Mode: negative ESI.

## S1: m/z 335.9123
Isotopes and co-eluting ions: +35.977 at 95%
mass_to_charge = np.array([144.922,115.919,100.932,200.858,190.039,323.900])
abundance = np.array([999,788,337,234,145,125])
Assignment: Reads as inorganic or metal-containing ion. (p = 0.80). Elutes at 0.5 min. Collision energy 21.5.

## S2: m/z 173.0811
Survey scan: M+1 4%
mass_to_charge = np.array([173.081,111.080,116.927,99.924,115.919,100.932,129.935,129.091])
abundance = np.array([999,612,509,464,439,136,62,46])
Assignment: Reads as inorganic or metal-containing ion. (p = 0.80). Elutes at 0.5 min. Collision energy 21.5.

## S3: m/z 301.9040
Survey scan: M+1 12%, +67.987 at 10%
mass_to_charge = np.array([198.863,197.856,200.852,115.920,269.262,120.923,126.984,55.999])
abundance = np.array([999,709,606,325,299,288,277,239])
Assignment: Reads as inorganic or metal-containing ion. (p = 0.80). Elutes at 0.5 min. Collision energy 21.5.

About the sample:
Sample origin: Solanum lycopersicum
MS platform: Thermo Q Exactive Plus Orbitrap
This injection: strain: Moneymaker; material: roots; extract: isopropanol/chloroform/methanol lipid extraction; method: C30 reversed phase, negative mode; treatment: control (no waterlogging); chromatography: Reversed phase; Thermo Accucore C30 (150 x 2.1mm,2.6um)
Dataset: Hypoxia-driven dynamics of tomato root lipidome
